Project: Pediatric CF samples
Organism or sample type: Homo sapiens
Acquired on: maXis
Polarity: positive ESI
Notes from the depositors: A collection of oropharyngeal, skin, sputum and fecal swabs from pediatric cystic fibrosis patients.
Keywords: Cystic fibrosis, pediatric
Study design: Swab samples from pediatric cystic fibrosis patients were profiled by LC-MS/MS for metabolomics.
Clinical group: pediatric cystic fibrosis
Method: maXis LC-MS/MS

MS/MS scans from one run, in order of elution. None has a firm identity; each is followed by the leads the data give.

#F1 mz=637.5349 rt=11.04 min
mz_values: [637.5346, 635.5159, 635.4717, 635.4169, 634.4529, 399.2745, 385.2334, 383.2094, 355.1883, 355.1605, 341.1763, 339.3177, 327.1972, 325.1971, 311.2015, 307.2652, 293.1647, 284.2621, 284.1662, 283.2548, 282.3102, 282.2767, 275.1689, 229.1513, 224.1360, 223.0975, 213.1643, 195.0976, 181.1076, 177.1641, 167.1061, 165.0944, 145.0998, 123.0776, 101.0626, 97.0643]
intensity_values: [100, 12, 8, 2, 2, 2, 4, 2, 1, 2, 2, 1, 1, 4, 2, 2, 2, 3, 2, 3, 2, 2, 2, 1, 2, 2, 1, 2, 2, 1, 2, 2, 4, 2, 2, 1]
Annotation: Best ion formula, uncertain: C39H73O6+. A better scan would help confirm this.

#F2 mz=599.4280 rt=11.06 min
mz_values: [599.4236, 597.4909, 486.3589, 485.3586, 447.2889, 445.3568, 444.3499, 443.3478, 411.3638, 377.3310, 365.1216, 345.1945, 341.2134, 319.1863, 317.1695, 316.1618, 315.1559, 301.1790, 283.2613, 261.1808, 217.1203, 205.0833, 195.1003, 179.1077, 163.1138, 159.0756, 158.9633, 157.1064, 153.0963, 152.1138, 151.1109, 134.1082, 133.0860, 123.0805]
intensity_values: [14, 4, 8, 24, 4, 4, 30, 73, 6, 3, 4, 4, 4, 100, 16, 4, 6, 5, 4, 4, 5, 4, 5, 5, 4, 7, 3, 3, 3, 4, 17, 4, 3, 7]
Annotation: Small ions: 159.0756 C6H11N2O3+, 123.0805 C8H11O+. No confident formula. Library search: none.

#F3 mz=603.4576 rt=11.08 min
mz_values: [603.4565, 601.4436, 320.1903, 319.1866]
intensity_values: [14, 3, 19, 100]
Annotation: Best ion formula, uncertain: C35H64NaO6+.
Candidates for C35H64O6 [M+Na]+, with the chance of each: Longifolicin, CCCCCCCCCCCCCCC(O)C1CCC(C(O)CCC(O)CCCCCCCC2=CC(C)OC2=O)O1: 4%; Murisolin, CCCCCCCCCCCCC(O)C1CCC(C(O)CCCCCCCCCCC(O)CC2=CC(C)OC2=O)O1: 4%; Corossoline, CCCCCCCCCCCCC(O)C1CCC(C(O)CCCCC(O)CCCCCCCC2=CC(C)OC2=O)O1: 3%; not listed: 89%

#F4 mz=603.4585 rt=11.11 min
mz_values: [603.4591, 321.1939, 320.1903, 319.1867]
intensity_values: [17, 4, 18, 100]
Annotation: Best ion formula, uncertain: C35H64NaO6+.
Candidates for C35H64O6 [M+Na]+, with the chance of each: Longifolicin, CCCCCCCCCCCCCCC(O)C1CCC(C(O)CCC(O)CCCCCCCC2=CC(C)OC2=O)O1: 4%; Murisolin, CCCCCCCCCCCCC(O)C1CCC(C(O)CCCCCCCCCCC(O)CC2=CC(C)OC2=O)O1: 4%; Corossoline, CCCCCCCCCCCCC(O)C1CCC(C(O)CCCCC(O)CCCCCCCC2=CC(C)OC2=O)O1: 3%; not listed: 89%

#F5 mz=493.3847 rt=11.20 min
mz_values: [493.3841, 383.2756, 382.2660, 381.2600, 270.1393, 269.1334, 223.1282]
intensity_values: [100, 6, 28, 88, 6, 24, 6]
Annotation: C28H54NaO5+; most likely C28H54O5 as [M+Na]+. No structure assigned.
Candidates for C28H54O5 [M+Na]+, with the chance of each: 2-ethylhexyl 6-[6-(2-ethylhexoxy)-6-oxohexoxy]hexanoate, CCCCC(CC)COC(=O)CCCCCOCCCCCC(=O)OCC(CC)CCCC: 21%; CCCCC(CC)COC(=O)CC(OCC(CC)CCCC)C(=O)OCC(CC)CCCC (in silico): 3%; not listed: 76%

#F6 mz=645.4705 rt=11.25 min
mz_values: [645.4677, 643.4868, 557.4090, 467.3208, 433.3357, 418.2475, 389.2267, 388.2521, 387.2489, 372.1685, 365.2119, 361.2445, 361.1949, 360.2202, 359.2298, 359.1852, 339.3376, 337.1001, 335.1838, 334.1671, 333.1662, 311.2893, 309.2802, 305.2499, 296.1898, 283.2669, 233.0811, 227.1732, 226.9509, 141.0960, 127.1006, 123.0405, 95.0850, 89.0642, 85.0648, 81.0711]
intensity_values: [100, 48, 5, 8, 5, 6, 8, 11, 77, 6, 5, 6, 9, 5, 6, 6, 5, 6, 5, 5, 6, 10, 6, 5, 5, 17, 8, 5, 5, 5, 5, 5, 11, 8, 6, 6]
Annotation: Small ions: 95.0850 C7H11+, 85.0648 C5H9O+. No confident formula. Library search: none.

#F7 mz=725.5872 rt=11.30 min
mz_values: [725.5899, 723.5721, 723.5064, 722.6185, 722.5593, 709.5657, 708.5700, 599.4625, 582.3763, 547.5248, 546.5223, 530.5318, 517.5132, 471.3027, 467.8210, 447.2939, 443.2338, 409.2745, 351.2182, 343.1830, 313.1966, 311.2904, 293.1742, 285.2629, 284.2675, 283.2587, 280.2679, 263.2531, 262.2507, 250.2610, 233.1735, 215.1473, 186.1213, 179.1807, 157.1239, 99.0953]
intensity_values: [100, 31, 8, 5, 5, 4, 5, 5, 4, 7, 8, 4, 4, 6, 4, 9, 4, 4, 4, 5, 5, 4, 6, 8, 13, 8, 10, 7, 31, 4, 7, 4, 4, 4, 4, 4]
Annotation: Best ion formula, uncertain: C41H82NaO8+. Another ion of the same compound would help confirm this.

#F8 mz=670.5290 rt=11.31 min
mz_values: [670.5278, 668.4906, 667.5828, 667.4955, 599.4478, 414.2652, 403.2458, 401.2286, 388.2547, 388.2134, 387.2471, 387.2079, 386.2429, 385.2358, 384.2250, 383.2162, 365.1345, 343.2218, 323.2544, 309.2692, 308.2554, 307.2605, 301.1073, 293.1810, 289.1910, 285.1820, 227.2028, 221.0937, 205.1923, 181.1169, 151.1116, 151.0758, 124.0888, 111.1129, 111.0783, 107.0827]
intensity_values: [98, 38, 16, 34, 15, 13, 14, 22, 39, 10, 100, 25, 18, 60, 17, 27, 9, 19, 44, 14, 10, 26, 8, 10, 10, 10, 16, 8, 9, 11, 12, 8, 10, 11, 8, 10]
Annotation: Small ions: 151.1116 C10H15O+. No confident formula. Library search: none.

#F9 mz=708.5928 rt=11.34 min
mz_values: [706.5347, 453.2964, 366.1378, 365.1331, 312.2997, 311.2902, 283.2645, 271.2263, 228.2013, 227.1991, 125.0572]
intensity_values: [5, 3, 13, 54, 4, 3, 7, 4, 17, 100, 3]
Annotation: Candidate ion formulas, none certain: C46H78NO4+ (59% of fragment height). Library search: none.

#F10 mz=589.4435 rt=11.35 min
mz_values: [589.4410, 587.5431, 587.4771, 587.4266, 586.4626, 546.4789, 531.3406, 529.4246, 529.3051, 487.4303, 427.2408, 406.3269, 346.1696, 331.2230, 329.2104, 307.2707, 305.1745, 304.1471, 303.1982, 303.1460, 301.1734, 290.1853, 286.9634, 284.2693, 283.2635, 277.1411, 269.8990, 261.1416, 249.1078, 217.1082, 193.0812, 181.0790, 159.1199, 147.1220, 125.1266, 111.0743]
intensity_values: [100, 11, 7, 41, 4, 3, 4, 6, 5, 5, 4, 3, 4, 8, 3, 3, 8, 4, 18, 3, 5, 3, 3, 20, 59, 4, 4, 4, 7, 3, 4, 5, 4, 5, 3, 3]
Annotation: Neutral losses: C2H4O2 to 529.4246. Best ion formula, uncertain: C36H61O6+.
Candidates for C36H60O6 [M+H]+, with the chance of each: CCCCCCCCCCC(CCCCCCCCCC)OC(=O)CC1CC(O)CC2(CCC3(C=CC(=O)C=C3)O2)O1: 13%; not listed: 87%

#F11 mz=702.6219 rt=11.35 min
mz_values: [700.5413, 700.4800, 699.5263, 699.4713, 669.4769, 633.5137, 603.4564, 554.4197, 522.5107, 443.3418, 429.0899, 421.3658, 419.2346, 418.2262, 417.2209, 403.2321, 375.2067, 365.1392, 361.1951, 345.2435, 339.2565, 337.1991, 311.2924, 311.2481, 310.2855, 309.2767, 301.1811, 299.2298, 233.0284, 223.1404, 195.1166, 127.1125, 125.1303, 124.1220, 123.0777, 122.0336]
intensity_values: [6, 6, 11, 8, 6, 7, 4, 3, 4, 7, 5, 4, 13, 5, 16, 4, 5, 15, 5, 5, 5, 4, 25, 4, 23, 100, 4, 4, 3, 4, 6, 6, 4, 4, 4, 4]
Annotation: Best ion formula, uncertain: C41H84NO7+. Another ion of the same compound would help confirm this.

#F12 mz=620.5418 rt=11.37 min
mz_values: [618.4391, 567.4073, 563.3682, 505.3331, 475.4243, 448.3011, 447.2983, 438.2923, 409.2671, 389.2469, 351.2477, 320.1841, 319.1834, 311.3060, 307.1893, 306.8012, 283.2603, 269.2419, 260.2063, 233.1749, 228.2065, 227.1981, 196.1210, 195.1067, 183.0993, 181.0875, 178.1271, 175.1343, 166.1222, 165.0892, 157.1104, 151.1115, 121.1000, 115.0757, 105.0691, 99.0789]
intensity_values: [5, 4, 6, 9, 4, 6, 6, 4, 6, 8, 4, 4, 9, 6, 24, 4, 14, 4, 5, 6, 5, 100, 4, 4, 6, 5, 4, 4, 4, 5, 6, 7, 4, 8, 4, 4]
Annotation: Best ion formula, uncertain: C35H74NO7+. A better scan would help confirm this. Much of the strong signal is not assigned to this ion.

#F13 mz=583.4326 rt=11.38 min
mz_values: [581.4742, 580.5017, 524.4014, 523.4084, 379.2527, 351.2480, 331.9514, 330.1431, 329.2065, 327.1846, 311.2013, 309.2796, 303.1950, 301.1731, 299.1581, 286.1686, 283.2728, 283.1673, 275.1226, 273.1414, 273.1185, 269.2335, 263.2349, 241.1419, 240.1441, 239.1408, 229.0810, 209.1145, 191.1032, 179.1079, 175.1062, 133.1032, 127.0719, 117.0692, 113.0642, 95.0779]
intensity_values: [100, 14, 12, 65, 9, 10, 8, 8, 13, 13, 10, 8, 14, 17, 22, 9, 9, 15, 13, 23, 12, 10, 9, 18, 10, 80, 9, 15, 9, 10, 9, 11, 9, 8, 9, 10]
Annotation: Small ions: 117.0692 C9H9+. No confident formula. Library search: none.

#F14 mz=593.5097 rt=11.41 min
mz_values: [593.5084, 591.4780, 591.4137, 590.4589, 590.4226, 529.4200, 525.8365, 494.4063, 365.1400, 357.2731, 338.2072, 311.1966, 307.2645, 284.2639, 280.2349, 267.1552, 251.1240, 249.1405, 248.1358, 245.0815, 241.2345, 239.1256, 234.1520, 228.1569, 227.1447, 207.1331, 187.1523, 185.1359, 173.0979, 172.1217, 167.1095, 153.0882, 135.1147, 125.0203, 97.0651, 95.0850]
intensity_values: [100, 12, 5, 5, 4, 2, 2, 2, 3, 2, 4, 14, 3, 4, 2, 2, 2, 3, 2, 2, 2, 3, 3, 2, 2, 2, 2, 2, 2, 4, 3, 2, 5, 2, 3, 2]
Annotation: Best ion formula, uncertain: C35H70NaO5+. Another ion of the same compound would help confirm this.

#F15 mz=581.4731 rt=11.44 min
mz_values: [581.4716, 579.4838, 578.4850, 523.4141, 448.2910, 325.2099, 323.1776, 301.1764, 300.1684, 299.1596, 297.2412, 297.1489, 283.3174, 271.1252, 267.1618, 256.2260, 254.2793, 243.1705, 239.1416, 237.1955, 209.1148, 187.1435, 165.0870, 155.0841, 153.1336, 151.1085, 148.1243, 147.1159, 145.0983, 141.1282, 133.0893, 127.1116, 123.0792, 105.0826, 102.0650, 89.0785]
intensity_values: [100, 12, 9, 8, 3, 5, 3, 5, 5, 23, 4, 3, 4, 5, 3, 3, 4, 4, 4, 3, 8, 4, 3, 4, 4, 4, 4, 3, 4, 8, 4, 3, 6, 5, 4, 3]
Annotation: The ion is C33H66NaO6+. Another ion of the same compound would help confirm this.

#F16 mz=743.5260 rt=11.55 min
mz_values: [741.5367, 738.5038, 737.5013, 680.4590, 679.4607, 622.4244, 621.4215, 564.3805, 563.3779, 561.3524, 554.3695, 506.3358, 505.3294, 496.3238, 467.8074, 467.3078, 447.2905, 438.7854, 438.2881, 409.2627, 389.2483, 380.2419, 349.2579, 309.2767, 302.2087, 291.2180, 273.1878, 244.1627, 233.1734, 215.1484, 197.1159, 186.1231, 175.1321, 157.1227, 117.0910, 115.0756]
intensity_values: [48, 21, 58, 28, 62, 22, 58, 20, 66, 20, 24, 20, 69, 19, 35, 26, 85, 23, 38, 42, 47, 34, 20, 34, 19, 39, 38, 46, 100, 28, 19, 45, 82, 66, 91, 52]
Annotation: Small ions: 157.1227 C9H17O2+, 117.0910 C6H13O2+, 115.0756 C6H11O2+. No confident formula. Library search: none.
